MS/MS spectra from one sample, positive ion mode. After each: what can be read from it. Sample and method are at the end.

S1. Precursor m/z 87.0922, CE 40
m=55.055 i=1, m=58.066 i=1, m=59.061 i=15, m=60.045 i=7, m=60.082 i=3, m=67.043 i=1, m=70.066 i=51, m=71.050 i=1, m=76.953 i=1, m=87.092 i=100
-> Neutral losses: NH3 to 70.066. Candidate ion formulas, none certain: C4H11N2+ 0.92. If right, neutral C4H10N2, [M+H]+. If C4H11N2+: assigned ions: 70.066 C4H8N+, 60.082 C3H10N+, 59.061 C2H7N2+. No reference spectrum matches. The spectrum may be mixed. Retention time: 9.7 min.

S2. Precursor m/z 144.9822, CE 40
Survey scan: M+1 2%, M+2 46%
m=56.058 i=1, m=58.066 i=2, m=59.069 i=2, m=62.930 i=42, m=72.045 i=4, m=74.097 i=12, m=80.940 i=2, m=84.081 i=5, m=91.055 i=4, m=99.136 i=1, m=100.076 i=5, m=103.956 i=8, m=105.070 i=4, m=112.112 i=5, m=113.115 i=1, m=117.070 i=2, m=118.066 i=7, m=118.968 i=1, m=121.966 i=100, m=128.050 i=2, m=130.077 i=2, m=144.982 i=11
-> Formula: undetermined. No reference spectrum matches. Retention time: 9.7 min.

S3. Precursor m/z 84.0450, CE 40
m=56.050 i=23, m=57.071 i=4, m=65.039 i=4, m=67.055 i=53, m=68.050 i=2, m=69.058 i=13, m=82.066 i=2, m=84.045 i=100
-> Neutral losses: CO to 56.050. Small ions: 56.050 C3H6N+. Formula: undetermined. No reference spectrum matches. The spectrum may be mixed. Retention time: 9.7 min.

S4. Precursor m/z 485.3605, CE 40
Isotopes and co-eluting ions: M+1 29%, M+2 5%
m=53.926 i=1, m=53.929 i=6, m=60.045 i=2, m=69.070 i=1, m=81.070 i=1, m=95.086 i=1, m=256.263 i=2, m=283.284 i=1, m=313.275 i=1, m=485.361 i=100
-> Small ions: 95.086 C7H11+, 81.070 C6H9+, 69.070 C5H9+, 60.045 C2H6NO+. Formula: undetermined. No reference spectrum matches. Retention time: 9.8 min.

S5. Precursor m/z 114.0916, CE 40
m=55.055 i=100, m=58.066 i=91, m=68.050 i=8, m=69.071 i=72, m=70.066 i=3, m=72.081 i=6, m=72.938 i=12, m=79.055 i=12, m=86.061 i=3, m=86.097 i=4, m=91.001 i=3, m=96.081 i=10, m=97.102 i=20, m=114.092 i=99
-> Likely Caprolactam, OC1=NCCCCC1 (C6H11NO, [M+H]+). The spectrum may be mixed. Retention time: 9.8 min.
Ranked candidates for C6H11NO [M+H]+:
  Caprolactam, OC1=NCCCCC1 (77%)
  none of these (23%)
Peaks:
  m/z 55.055 C4H7+
  m/z 58.066 C3H8N+
  m/z 68.050 C4H6N+
  m/z 69.071 C5H9+
  m/z 72.081 C4H10N+
  m/z 79.055 C6H7+
  m/z 96.081 C6H10N+
  m/z 114.092 C6H12NO+ precursor

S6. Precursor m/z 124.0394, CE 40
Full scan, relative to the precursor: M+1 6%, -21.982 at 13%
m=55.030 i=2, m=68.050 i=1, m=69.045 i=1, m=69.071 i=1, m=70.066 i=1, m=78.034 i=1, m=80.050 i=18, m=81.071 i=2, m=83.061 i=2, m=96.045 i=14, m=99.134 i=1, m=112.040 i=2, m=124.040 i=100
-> [M+H]+ of C6H5NO2; best candidate, uncertain: nicotinic acid, O=C(O)c1cccnc1. Class: Pyridines and derivatives. Retention time: 9.8 min.
Ranked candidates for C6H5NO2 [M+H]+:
  nicotinic acid, O=C(O)c1cccnc1 (57%)
  Isonicotinic acid, O=C(O)c1ccncc1 (7%)
  1,4-dihydrofuro[3,4-b]pyrrol-6-one, O=C1OCc2cc[nH]c21 (3%)
  none of these (33%)
Peaks:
  m/z 68.050 C4H6N+
  m/z 78.034 C5H4N+
  m/z 80.050 C5H6N+
  m/z 96.045 C5H6NO+
  m/z 124.040 C6H6NO2+ precursor

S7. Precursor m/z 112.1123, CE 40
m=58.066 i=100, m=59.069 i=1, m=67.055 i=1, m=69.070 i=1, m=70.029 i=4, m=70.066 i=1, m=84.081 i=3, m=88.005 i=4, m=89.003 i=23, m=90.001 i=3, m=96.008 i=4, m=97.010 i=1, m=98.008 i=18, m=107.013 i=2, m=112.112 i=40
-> Ion formula probably C7H14N+. The spectrum may be mixed. Retention time: 9.8 min.
Ranked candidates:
  1,1-dimethyl-3,6-dihydro-2H-pyridin-1-ium, C[N+]1(C)CC=CCC1 as [M]+ (17%)
  1-ethyl-3,6-dihydro-2H-pyridine, CCN1CC=CCC1 as [M+H]+ (10%)
  none of these (73%)
Peaks:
  m/z 58.066 C3H8N+
  m/z 112.112 C7H14N+ precursor

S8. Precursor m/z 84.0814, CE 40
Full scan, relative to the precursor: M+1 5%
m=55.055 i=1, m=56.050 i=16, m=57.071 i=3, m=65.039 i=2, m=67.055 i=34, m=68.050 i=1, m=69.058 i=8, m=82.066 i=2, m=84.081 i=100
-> C5H10N+; most likely C5H9N as [M+H]+. No structure assigned. Retention time: 9.8 min.
Peaks:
  m/z 56.050 C3H6N+
  m/z 57.071 C4H9+
  m/z 67.055 C5H7+
  m/z 84.081 C5H10N+ precursor

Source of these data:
Species: Mus musculus
Mass spectrometer: ABI Sciex 5600 TripleTOF
Treatment: ovariectomy plus saline injection
Material: Feces
Sample: sample source: feces; chromatography: Reversed phase; ACQUITY UPLC BEH C18 (100 x 2.1mm,1.7um)
Study: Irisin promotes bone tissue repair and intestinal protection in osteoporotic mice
